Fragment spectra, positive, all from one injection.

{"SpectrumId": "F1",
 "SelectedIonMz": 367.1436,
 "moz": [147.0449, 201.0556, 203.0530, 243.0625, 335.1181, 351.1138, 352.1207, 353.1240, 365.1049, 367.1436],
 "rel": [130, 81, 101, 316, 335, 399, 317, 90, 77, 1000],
 "ion": ["C9H7O2+", "", "", "", "C23H15N2O+ (CH4O lost)", "C23H15N2O2+ (CH4 lost)", "C23H16N2O2+•", "", "", "C24H19N2O2+ (precursor)"]}
ID: Ion C24H19N2O2+, likely [M+H]+ of C24H18N2O2; structure open. Estimated probability 0.84. Retention time: 4.9 min.

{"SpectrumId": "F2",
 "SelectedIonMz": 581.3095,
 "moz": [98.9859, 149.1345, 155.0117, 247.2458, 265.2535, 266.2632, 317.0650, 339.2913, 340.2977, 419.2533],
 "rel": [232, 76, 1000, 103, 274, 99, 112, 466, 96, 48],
 "ion": ["", "", "C3H8O5P+", "", "C18H33O+", "", "", "C21H39O3+", "", ""]}
ID: Tentatively the lipid LPI 18:1 (C27H51O12P, [M+H-H2O]+). Estimated probability 0.53. Retention time: 6.9 min.

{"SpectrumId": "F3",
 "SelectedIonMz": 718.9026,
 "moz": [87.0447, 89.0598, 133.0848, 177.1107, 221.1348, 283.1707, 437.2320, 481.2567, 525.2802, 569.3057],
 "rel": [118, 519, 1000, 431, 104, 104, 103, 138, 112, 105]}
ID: By mass alone: 89.0598 C4H9O2+, 87.0447 C4H7O2+. Often a marker: 89.0598 (polyethylene glycol unit); isomers are possible. No confident formula. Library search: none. Retention time: 4.5 min.

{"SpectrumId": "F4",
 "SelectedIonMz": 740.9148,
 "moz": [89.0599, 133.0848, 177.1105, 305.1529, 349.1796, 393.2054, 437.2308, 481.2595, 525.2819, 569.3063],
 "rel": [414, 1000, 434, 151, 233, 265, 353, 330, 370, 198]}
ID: By mass alone: 89.0599 C4H9O2+. Often a marker: 89.0599 (polyethylene glycol unit); isomers are possible. No confident formula. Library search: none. Retention time: 4.5 min.

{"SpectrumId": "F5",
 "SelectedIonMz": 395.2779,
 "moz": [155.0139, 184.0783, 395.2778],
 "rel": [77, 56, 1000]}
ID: Ion formula probably C23H39O5+. This scan alone may not settle the call. Retention time: 7.3 min.

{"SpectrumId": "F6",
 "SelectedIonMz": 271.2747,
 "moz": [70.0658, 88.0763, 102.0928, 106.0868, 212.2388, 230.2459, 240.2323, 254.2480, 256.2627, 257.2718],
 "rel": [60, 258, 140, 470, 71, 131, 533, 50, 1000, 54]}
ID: Ion formula C16H35N2O+; adduct and structure open. This scan alone may not settle the call. Retention time: 5.8 min.

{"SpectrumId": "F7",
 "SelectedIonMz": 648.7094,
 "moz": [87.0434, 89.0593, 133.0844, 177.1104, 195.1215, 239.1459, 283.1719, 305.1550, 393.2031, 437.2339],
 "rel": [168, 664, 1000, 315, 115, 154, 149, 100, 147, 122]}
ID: By mass alone: 89.0593 C4H9O2+, 87.0434 C4H7O2+. Often a marker: 89.0593 (polyethylene glycol unit); isomers are possible. No confident formula. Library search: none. Retention time: 4.6 min.

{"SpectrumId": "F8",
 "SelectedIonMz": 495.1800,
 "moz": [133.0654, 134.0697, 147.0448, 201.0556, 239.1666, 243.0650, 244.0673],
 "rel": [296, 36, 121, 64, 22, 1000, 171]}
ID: Tentative formulas, best first: C19H31N2O13+ (100% of fragment height). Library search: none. Retention time: 6.1 min.

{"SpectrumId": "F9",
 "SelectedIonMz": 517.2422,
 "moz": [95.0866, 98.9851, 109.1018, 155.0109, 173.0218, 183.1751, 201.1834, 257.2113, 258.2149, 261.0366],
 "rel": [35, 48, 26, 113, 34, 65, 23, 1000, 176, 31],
 "ion": ["", "H4O4P+", "", "C3H8O5P+", "", "C12H23O+", "", "C15H29O3+", "", ""]}
ID: Tentatively the lipid LPI 12:0 (C21H41O12P, [M+H]+). Estimated probability 0.67. Retention time: 5.6 min.

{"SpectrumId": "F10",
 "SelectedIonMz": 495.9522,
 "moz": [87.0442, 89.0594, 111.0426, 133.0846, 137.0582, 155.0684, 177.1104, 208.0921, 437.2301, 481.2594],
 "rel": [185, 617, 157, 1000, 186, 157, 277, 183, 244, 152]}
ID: By mass alone: 89.0594 C4H9O2+, 87.0442 C4H7O2+. Often a marker: 89.0594 (polyethylene glycol unit); isomers are possible. No confident formula. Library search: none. Retention time: 4.6 min.

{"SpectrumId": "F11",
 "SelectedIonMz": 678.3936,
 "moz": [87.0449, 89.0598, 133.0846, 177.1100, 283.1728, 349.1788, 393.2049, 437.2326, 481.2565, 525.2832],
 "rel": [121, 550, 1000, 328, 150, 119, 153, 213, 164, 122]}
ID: By mass alone: 89.0598 C4H9O2+, 87.0449 C4H7O2+. Often a marker: 89.0598 (polyethylene glycol unit); isomers are possible. No confident formula. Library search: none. Retention time: 4.6 min.

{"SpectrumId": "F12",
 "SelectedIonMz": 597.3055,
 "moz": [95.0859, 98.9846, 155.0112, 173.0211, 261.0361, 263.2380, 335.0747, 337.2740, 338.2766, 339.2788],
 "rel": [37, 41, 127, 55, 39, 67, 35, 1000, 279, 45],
 "ion": ["", "H4O4P+", "C3H8O5P+", "C3H10O6P+", "", "C18H31O+", "", "C21H37O3+", "", ""]}
ID: Tentatively the lipid LPI 18:2 (C27H49O12P, [M+H]+). Estimated probability 0.67. Retention time: 6.6 min.

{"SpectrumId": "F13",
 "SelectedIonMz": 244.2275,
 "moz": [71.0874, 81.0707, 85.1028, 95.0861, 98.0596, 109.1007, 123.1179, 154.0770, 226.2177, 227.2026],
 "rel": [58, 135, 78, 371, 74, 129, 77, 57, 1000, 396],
 "ion": ["", "C6H9+ (C8H21NO2 lost)", "", "C7H11+ (C7H19NO2 lost)", "C5H8NO+ (C9H22O lost)", "C8H13+ (C6H17NO2 lost)", "C9H15+ (C5H15NO2 lost)", "", "C14H28NO+ (H2O lost)", "C14H27O2+ (NH3 lost)"]}
ID: Tentatively N-lauroylethanolamine, CCCCCCCCCCCC(=O)NCCO or a related isomer (C14H29NO2, [M+H]+). Estimated probability 0.62. Retention time: 6.4 min.
Possible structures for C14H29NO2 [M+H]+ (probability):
- N-lauroylethanolamine, CCCCCCCCCCCC(=O)NCCO 62%
- N-(3-hydroxypropyl)undecanamide, CCCCCCCCCCC(=O)NCCCO 7%
- none of these 31%

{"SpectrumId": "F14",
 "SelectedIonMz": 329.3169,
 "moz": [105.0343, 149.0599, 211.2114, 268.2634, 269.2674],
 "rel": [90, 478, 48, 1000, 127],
 "ion": ["", "", "", "C17H34NO+ (C2H7NO lost)", ""]}
ID: Tentatively N,N-dimethyl-3-(tetradecanoylamino)propan-1-amine oxide, CCCCCCCCCCCCCC(=O)NCCC[N+](C)(C)[O-] or a related isomer (C19H40N2O2, [M+H]+). Estimated probability 0.56. Retention time: 6.5 min.
Possible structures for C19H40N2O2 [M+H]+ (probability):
- N,N-dimethyl-3-(tetradecanoylamino)propan-1-amine oxide, CCCCCCCCCCCCCC(=O)NCCC[N+](C)(C)[O-] 56%
- none of these 44%

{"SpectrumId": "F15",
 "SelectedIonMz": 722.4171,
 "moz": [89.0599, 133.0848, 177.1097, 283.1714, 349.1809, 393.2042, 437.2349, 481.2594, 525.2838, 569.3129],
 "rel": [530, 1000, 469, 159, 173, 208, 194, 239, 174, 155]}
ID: By mass alone: 89.0599 C4H9O2+. Often a marker: 89.0599 (polyethylene glycol unit); isomers are possible. No confident formula. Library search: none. Retention time: 4.7 min.

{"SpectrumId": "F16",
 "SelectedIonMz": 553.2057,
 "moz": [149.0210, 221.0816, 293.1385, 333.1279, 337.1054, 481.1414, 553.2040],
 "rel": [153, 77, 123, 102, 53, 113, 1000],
 "ion": ["C6H6NaO3+", "C12H13O4+", "", "C25H17O+", "C18H18NaO5+", "", "C28H34NaO10+ (precursor)"]}
ID: Ion formula probably C28H34NaO10+. Estimated probability 0.56. Retention time: 6.1 min.
Possible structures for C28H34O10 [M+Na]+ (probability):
- O=C(OCCCCO)c1ccc(C(=O)OCCCCOC(=O)c2ccc(C(=O)OCCCCO)cc2)cc1 42%
- none of these 58%

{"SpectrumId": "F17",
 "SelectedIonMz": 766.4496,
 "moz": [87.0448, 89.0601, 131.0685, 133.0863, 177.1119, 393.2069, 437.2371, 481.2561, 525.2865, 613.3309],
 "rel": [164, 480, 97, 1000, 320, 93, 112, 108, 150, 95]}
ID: By mass alone: 89.0601 C4H9O2+, 87.0448 C4H7O2+. Often a marker: 89.0601 (polyethylene glycol unit); isomers are possible. No confident formula. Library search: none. Retention time: 4.8 min.

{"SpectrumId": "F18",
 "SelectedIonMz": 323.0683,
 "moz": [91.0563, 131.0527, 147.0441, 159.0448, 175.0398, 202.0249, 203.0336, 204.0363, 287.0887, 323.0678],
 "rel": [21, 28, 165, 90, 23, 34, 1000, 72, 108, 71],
 "ion": ["", "", "C9H7O2+ (C7H9ClO3 lost)", "C10H7O2+ (C6H9ClO3 lost)", "", "", "C11H7O4+ (C5H9ClO lost)", "", "", "C16H16ClO5+ (precursor)"]}
ID: Tentatively CC(C)(Cl)C(O)COc1c2ccoc2cc2oc(=O)ccc12 (C16H15ClO5, [M+H]+). Estimated probability 0.56. Retention time: 5.9 min.
Possible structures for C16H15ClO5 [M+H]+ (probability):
- CC(C)(Cl)C(O)COc1c2ccoc2cc2oc(=O)ccc12 56%
- CC(C)(Cl)C(O)COc1coc2cc3oc(=O)ccc3cc12 (in silico) 3%
- none of these 41%

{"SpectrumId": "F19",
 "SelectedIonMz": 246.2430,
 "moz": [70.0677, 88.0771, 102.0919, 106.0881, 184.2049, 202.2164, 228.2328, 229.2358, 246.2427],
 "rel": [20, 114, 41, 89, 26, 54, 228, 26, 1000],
 "ion": ["", "", "", "", "", "C12H28NO+ (C2H4O lost)", "C14H30NO+ (H2O lost)", "", "C14H32NO2+ (precursor)"]}
ID: Ion formula C14H32NO2+; adduct and structure open. This scan alone may not settle the call. Estimated probability 0.98. Retention time: 5.1 min.

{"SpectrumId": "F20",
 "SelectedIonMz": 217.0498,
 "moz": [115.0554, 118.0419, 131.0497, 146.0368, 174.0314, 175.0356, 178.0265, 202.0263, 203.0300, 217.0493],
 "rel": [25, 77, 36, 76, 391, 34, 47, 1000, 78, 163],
 "ion": ["", "", "", "", "C10H6O3+•", "", "", "C11H6O4+•", "", "C12H9O4+ (precursor)"]}
ID: [M+H]+ of C12H8O4; probably Bergapten, COc1c2ccoc2cc2oc(=O)ccc12 or a near isomer. Likely class: Coumarins and derivatives. Estimated probability 0.75. Retention time: 5.2 min.
Possible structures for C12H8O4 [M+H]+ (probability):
- Bergapten, COc1c2ccoc2cc2oc(=O)ccc12 46%
- methoxsalen, COc1c2occc2cc2ccc(=O)oc12 6%
- 4-methoxyfuro[2,3-f]chromen-7-one, COc1cc2oc(=O)ccc2c2occc12 6%
- none of these 42%

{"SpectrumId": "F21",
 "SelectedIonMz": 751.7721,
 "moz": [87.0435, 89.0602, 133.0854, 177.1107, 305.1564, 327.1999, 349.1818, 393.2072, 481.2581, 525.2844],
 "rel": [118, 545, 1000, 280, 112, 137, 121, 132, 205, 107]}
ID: By mass alone: 89.0602 C4H9O2+, 87.0435 C4H7O2+. Often a marker: 89.0602 (polyethylene glycol unit); isomers are possible. No confident formula. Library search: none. Retention time: 4.7 min.

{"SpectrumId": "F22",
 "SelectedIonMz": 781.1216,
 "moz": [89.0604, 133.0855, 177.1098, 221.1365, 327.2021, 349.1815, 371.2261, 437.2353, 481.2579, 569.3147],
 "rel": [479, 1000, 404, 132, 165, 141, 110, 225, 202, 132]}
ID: By mass alone: 89.0604 C4H9O2+. Often a marker: 89.0604 (polyethylene glycol unit); isomers are possible. No confident formula. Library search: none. Retention time: 4.8 min.

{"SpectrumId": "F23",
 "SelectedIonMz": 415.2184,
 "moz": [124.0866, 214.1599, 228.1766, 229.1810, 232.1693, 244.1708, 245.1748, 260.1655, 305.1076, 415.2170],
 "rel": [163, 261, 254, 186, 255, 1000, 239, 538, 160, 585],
 "ion": ["C6H10N3+", "C15H20N+", "C16H22N+ (C6H9N3O2S lost)", "", "C15H22NO+ (C7H9N3OS lost)", "C16H22NO+ (C6H9N3OS lost)", "", "C16H22NO2+ (C6H9N3S lost)", "C14H17N4O2S+ (C8H14 lost)", "C22H31N4O2S+ (precursor)"]}
ID: Ion formula probably C22H31N4O2S+. Estimated probability 0.64. Retention time: 7.0 min.

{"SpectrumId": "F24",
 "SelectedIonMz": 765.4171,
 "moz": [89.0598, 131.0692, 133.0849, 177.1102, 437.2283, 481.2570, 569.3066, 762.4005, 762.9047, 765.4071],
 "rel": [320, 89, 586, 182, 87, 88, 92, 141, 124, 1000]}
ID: By mass alone: 89.0598 C4H9O2+. Often a marker: 89.0598 (polyethylene glycol unit); isomers are possible. No confident formula. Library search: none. Retention time: 4.6 min.

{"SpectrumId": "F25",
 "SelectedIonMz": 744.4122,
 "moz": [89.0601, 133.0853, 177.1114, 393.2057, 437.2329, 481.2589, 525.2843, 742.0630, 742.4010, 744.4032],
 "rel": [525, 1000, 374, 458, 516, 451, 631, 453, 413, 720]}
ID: By mass alone: 89.0601 C4H9O2+. Often a marker: 89.0601 (polyethylene glycol unit); isomers are possible. Tentative formulas, best first: C44H58NO9+ (84% of fragment height). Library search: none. Retention time: 4.7 min.

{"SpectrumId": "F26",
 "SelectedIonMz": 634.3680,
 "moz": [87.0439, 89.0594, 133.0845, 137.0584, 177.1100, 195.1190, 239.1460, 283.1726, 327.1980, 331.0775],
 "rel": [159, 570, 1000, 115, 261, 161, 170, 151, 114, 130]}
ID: By mass alone: 89.0594 C4H9O2+, 87.0439 C4H7O2+. Often a marker: 89.0594 (polyethylene glycol unit); isomers are possible. No confident formula. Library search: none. Retention time: 4.6 min.

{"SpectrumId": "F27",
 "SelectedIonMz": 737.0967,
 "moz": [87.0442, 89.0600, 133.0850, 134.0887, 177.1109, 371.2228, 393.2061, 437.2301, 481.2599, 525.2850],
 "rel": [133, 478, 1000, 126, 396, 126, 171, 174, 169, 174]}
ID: By mass alone: 89.0600 C4H9O2+, 87.0442 C4H7O2+. Often a marker: 89.0600 (polyethylene glycol unit); isomers are possible. No confident formula. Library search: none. Retention time: 4.7 min.

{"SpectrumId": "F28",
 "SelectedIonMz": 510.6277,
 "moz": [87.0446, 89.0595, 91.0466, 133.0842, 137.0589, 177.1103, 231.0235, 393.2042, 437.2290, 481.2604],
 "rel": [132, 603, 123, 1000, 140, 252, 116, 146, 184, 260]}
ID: By mass alone: 89.0595 C4H9O2+, 87.0446 C4H7O2+. Often a marker: 89.0595 (polyethylene glycol unit); isomers are possible. No confident formula. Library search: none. Retention time: 4.6 min.

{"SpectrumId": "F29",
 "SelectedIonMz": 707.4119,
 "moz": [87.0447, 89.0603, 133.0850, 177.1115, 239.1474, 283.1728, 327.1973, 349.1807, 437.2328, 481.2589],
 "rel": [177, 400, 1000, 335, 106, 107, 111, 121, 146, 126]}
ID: By mass alone: 89.0603 C4H9O2+, 87.0447 C4H7O2+. Often a marker: 89.0603 (polyethylene glycol unit); isomers are possible. No confident formula. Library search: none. Retention time: 4.7 min.

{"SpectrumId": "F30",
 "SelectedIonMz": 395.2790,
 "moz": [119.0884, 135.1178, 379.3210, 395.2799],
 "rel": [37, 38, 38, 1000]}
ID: Tentatively tylactone, CCC1CC(C)C(=O)C=CC(C)=CC(C)C(CC)OC(=O)CC(O)C(C)C1O (C23H38O5, [M+H]+). Retention time: 7.3 min.

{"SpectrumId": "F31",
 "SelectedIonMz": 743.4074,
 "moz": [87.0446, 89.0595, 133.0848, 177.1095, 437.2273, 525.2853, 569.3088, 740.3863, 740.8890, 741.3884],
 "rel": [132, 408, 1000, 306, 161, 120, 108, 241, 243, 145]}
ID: By mass alone: 89.0595 C4H9O2+, 87.0446 C4H7O2+. Often a marker: 89.0595 (polyethylene glycol unit); isomers are possible. No confident formula. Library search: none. Retention time: 4.6 min.

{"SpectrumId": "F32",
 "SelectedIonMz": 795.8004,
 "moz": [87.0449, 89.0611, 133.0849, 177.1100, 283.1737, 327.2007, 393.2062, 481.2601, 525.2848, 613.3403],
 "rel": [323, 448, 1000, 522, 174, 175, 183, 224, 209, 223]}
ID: By mass alone: 87.0449 C4H7O2+. No confident formula. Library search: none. Retention time: 4.8 min.

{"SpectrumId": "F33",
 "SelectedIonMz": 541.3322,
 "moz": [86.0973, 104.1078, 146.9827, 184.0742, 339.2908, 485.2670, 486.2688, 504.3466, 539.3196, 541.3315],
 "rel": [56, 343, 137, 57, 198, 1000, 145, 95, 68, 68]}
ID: By mass alone: 104.1078 C5H14NO+, 86.0973 C5H12N+. Often a marker: 104.1078 (choline); isomers are possible. No confident formula. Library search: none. Retention time: 7.2 min.

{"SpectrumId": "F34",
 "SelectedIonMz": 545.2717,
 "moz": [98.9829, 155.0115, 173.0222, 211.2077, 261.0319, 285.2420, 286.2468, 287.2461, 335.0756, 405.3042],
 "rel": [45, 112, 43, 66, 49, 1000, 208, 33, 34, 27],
 "ion": ["", "C3H8O5P+", "C3H10O6P+", "", "C13H10O4P+", "C17H33O3+", "", "", "", ""]}
ID: Likely the lipid LPI 14:0 (C23H45O12P, [M+H]+). Estimated probability 0.77. Retention time: 6.2 min.

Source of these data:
Source given for the study: food metagenome
MS platform: maXis
Food description: coconut vanilla panna cotta
Extract: ethanol
Method: C18 RP-UHPLC, positive mode LC-MS/MS, Bruker maXis Impact
Dataset: GFOP - Food - Plate22 grain complex
